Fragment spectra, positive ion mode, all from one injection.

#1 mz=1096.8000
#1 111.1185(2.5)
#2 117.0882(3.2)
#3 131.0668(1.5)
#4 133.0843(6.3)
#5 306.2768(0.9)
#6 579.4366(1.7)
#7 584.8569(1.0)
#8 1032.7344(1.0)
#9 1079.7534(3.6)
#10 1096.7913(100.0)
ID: Best ion formula, uncertain: C54H114NO20+. This scan alone may not settle the call. Observed at 1931 s.

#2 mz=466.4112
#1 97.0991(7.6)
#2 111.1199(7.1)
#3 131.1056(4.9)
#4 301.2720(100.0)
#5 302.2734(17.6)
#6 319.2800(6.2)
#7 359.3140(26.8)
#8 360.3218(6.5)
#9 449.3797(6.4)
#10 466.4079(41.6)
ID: C25H56NO6+; most likely C25H52O6 as [M+NH4]+. No structure assigned. Some main peaks are unassigned, so the spectrum may be mixed. Observed at 1932 s.

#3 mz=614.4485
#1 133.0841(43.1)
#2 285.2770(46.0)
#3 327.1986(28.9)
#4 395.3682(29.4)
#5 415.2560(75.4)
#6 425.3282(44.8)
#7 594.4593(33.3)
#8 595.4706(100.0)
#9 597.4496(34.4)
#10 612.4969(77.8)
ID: Unassigned. Observed at 1933 s.

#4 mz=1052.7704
#1 113.0539(1.0)
#2 117.0920(2.0) "C6H13O2+"
#3 133.0850(4.8) "C6H13O3+"
#4 313.3116(0.9) "C20H41O2+"
#5 317.1909(1.0)
#6 357.3412(1.0)
#7 582.2944(1.1) "C22H48NO16+"
#8 583.2848(1.1) "C22H47O17+"
#9 1035.7339(1.8) "C52H107O19+ (loss of NH3)"
#10 1052.7644(100.0) "precursor"
ID: Best ion formula, uncertain: C52H110NO19+. This scan alone may not settle the call. Observed at 1936 s.

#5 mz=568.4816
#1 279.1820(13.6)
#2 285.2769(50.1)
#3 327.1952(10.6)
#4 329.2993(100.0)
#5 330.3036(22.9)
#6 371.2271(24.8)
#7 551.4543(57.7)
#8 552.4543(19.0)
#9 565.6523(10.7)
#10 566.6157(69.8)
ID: Mass differences fit NH3 to 551.4543. Observed at 1939 s.

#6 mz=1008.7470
#1 95.0459(0.7)
#2 117.0876(2.9)
#3 133.0863(3.3) "C6H13O3+"
#4 357.3323(2.0) "C22H45O3+"
#5 554.2657(0.8)
#6 842.5938(0.6)
#7 991.7088(3.2) "C50H103O18+ (loss of NH3)"
#8 992.7046(4.5) "C49H102NO18+ (loss of CH4)"
#9 993.6845(0.8)
#10 1008.7362(100.0) "precursor"
ID: Best ion formula, uncertain: C50H106NO18+. This scan alone may not settle the call. Observed at 1942 s.

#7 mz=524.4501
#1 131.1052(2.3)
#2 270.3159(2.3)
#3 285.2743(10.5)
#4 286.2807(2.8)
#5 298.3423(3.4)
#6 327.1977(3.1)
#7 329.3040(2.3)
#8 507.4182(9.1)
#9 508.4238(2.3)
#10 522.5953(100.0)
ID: Best ion formula, uncertain: C28H62NO7+. Some main peaks are unassigned, so the spectrum may be mixed. Observed at 1948 s.

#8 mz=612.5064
#1 117.0916(1.1) "C6H13O2+"
#2 279.1820(1.4)
#3 301.2726(18.9) "C18H37O3+"
#4 302.2794(4.0)
#5 345.2962(1.0)
#6 389.3205(1.3)
#7 407.3373(2.9) "C22H47O6+"
#8 447.3621(2.8)
#9 595.4797(1.8) "C32H67O9+ (loss of NH3)"
#10 612.5028(100.0) "precursor"
ID: Best ion formula, uncertain: C32H70NO9+. Observed at 1951 s.

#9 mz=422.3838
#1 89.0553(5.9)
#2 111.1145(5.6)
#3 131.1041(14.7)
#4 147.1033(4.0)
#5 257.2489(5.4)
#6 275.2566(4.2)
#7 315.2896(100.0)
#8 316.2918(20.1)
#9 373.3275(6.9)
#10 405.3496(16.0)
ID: C23H52NO5+; most likely C23H48O5 as [M+NH4]+. No structure assigned. Some main peaks are unassigned, so the spectrum may be mixed. Observed at 1951 s.

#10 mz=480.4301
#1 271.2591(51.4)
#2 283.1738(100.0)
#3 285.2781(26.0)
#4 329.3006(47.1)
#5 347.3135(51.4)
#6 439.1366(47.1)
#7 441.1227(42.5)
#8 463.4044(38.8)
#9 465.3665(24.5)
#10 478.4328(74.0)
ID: Mass differences fit NH3 to 463.4044. Observed at 1952 s.

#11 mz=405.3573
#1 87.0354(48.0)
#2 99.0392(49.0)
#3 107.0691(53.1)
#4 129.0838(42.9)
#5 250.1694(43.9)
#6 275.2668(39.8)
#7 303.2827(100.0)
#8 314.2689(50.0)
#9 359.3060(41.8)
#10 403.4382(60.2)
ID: Best ion formula, uncertain: C23H49O5+. This ion alone may not settle the call. Some main peaks are unassigned, so the spectrum may be mixed. Observed at 1954 s.

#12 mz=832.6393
#1 117.0913(2.2) "C6H13O2+"
#2 133.0827(3.9)
#3 313.3104(3.9) "C20H41O2+"
#4 314.3133(2.7)
#5 353.2070(2.7) "C23H29O3+"
#6 357.3442(3.2)
#7 815.5986(14.9) "C42H87O14+ (loss of NH3)"
#8 816.6096(35.8) "C41H86NO14+ (loss of CH4)"
#9 817.6169(9.1)
#10 832.6330(100.0) "precursor"
ID: Best ion formula, uncertain: C42H90NO14+. Observed at 1959 s.

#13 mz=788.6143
#1 117.0941(1.3)
#2 133.0898(2.1)
#3 313.3090(3.2) "C20H41O2+"
#4 357.3340(2.5) "C22H45O3+"
#5 358.3440(1.1) "C25H44N+"
#6 547.3321(2.1) "C24H51O13+"
#7 771.5811(20.3) "C40H83O13+ (loss of NH3)"
#8 772.5830(16.1) "C39H82NO13+ (loss of CH4)"
#9 773.5813(4.2)
#10 788.6073(100.0) "precursor"
ID: Best ion formula, uncertain: C40H86NO13+. Observed at 1962 s.

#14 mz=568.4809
#1 131.1068(1.6) "C7H15O2+"
#2 257.2465(4.0) "C16H33O2+"
#3 301.2739(13.3) "C18H37O3+"
#4 302.2781(2.4)
#5 345.2982(3.9)
#6 363.3104(3.8) "C20H43O5+"
#7 403.3432(8.1)
#8 421.3557(1.9)
#9 461.3760(1.6)
#10 568.4774(100.0) "precursor"
ID: C30H66NO8+; most likely C30H62O8 as [M+NH4]+. No structure assigned. Likely class: Organooxygen compounds. Observed at 1964 s.

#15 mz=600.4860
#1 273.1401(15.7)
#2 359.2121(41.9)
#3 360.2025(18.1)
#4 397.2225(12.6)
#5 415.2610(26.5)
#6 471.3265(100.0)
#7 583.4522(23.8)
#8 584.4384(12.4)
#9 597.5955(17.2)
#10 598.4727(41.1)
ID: Mass differences fit NH3 to 583.4522. Observed at 1975 s.

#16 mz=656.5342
#1 133.0834(4.2)
#2 309.1906(3.4) "C14H29O7+"
#3 313.3081(12.7) "C20H41O2+"
#4 357.3347(12.5) "C22H45O3+"
#5 415.2536(15.7) "C18H39O10+"
#6 416.2476(3.4) "C17H38NO10+"
#7 639.5023(78.0) "C34H71O10+ (loss of NH3)"
#8 640.5067(31.0)
#9 641.5074(7.5)
#10 656.5287(100.0) "precursor"
ID: [M+NH4]+ of C34H70O10; a weak lead is CCCCCCCCCCCCCCCCOCCOCCOCCOCCOCCOCCOCCOCCOCCO or something close to it. Observed at 1976 s.
Chance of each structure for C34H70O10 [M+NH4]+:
52% CCCCCCCCCCCCCCCCOCCOCCOCCOCCOCCOCCOCCOCCOCCO
48% not listed

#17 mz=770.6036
#1 111.1172(2.7) "C8H15+"
#2 312.2994(3.0)
#3 353.2278(2.8)
#4 503.3032(4.2) "C22H47O12+"
#5 753.5629(22.4) "C40H81O12+ (loss of NH3)"
#6 754.5930(10.1)
#7 755.5707(6.9)
#8 765.8079(2.7)
#9 768.6013(3.1)
#10 770.5939(100.0) "precursor"
ID: Best ion formula, uncertain: C40H84NO12+. This scan alone may not settle the call. Observed at 1977 s.

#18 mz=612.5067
#1 133.0832(7.9)
#2 313.3081(20.7) "C20H41O2+"
#3 357.3349(15.1)
#4 358.3369(4.3)
#5 371.2254(28.1) "C16H35O9+"
#6 372.2333(4.9)
#7 595.4757(100.0) "C32H67O9+ (loss of NH3)"
#8 596.4805(38.3)
#9 597.4814(8.5)
#10 612.5024(82.3) "precursor"
ID: [M+NH4]+ of C32H66O9; a weak lead is CCCCCCCCCCCCCCCCOCCOCCOCCOCCOCCOCCOCCOCCO or something close to it. Likely class: Organooxygen compounds. Observed at 1979 s.
Chance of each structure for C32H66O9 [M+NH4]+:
58% CCCCCCCCCCCCCCCCOCCOCCOCCOCCOCCOCCOCCOCCO
42% not listed

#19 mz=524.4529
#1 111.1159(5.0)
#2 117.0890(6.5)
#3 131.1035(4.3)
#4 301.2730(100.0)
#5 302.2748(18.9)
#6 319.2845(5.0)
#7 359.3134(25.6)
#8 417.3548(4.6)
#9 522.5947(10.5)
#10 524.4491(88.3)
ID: Best ion formula, uncertain: C28H62NO7+. Some main peaks are unassigned, so the spectrum may be mixed. Observed at 1980 s.

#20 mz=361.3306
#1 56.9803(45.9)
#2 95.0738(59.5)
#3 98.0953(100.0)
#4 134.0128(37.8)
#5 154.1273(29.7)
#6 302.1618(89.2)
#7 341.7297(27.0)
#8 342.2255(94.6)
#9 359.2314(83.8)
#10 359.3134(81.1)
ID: Best ion formula, uncertain: C21H45O4+. This ion alone may not settle the call. Observed at 1980 s.

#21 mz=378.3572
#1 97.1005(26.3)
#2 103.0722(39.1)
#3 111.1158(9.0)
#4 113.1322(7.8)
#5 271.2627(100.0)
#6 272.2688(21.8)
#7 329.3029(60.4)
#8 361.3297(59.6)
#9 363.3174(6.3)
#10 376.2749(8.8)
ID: The ion is C21H48NO4+. This scan alone may not settle the call. Observed at 1981 s.

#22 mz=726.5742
#1 339.3292(3.9)
#2 383.3299(3.0) "C27H43O+"
#3 429.0831(2.8)
#4 459.2750(4.4) "C20H43O11+"
#5 709.5364(22.2) "C38H77O11+ (loss of NH3)"
#6 710.5411(12.5) "C37H76NO11+ (loss of CH4)"
#7 711.5494(6.2)
#8 723.4857(3.9)
#9 724.5665(4.3)
#10 726.5668(100.0) "precursor"
ID: Best ion formula, uncertain: C38H80NO11+. This scan alone may not settle the call. Observed at 1981 s.

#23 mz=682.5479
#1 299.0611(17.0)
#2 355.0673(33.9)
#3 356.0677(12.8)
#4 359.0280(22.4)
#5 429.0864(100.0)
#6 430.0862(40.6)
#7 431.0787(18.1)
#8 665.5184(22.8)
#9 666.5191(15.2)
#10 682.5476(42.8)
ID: Best ion formula, uncertain: C36H76NO10+. This scan alone may not settle the call. Observed at 1986 s.

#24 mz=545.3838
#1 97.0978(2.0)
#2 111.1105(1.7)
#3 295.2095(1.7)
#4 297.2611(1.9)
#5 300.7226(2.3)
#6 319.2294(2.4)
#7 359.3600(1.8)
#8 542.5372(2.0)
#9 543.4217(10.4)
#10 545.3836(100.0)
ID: Best ion formula, uncertain: C28H58KO7+. This ion alone may not settle the call. Observed at 1987 s.

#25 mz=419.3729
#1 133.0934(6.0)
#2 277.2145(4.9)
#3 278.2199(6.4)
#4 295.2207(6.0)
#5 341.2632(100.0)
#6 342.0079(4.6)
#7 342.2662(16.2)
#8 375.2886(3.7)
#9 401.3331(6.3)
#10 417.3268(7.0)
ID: Best ion formula, uncertain: C24H51O5+. This ion alone may not settle the call. Some main peaks are unassigned, so the spectrum may be mixed. Observed at 1991 s.

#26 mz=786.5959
#1 311.2926(100.0) "C20H39O2+"
#2 312.2966(16.1)
#3 399.3388(2.7)
#4 769.5651(15.7) "C40H81O13+ (loss of NH3)"
#5 770.5789(8.5)
#6 771.5733(7.1)
#7 772.5870(4.3)
#8 786.5860(64.8) "precursor"
ID: C40H84NO13+; most likely C40H80O13 as [M+NH4]+. No structure assigned. Observed at 1995 s.
Chance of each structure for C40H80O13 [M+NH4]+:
46% CCCCCCCCCCCCCCCCCC(=O)OCCOCCOCCOCCOCCOCCOCCOCCOCCOCCOCCO
54% not listed

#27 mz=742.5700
#1 311.2933(100.0) "C20H39O2+"
#2 312.2952(22.9)
#3 313.3034(2.8)
#4 725.5366(18.0) "C38H77O12+ (loss of NH3)"
#5 726.5377(11.6) "C37H76NO12+ (loss of CH4)"
#6 727.5467(5.3)
#7 740.5803(2.0)
#8 742.5640(73.4) "precursor"
ID: [M+NH4]+ of C38H76O12; a weak lead is CCCCCCCCCCCCCCCCCC(=O)OCCOCCOCCOCCOCCOCCOCCOCCOCCOCCO or something close to it. Observed at 1998 s.
Chance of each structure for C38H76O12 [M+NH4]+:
67% CCCCCCCCCCCCCCCCCC(=O)OCCOCCOCCOCCOCCOCCOCCOCCOCCOCCO
33% not listed

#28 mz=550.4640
#1 296.3310(8.4) "C20H42N+"
#2 298.3458(100.0) "C20H44N+"
#3 299.3492(19.9)
ID: Best ion formula, uncertain: C30H64NO7+. This scan alone may not settle the call. Observed at 1999 s.

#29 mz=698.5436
#1 311.2929(100.0) "C20H39O2+"
#2 312.2987(23.8)
#3 313.2953(3.1)
#4 443.3756(2.9)
#5 681.5146(15.2) "C36H73O11+ (loss of NH3)"
#6 682.5109(8.6) "C35H72NO11+ (loss of CH4)"
#7 683.5193(4.0)
#8 695.6178(2.4)
#9 698.5400(35.9) "precursor"
ID: [M+NH4]+ of C36H72O11; a weak lead is CCCCCCCCCCCCCCCCCC(=O)OCCOCCOCCOCCOCCOCCOCCOCCOCCO or something close to it. Observed at 2000 s.
Chance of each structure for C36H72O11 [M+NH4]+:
69% CCCCCCCCCCCCCCCCCC(=O)OCCOCCOCCOCCOCCOCCOCCOCCOCCO
31% not listed

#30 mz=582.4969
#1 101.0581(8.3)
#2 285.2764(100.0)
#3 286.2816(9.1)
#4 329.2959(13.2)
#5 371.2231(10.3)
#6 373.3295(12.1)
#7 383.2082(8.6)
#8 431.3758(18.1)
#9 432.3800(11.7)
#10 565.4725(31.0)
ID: Tentative formulas, best first: C37H64N3O2+ (80% of fragment height). Observed at 2001 s.

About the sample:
Source: Bacteria (unidentified marine isolate)
MS platform: micrOTOF-Q II
Material: bacterial culture extract
Method: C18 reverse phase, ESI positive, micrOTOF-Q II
Medium: A1 liquid medium
Extract: ethyl acetate
Insecticidal activity class: C
Dataset: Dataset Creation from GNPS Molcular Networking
Tags: Marine, Bacteria
Repository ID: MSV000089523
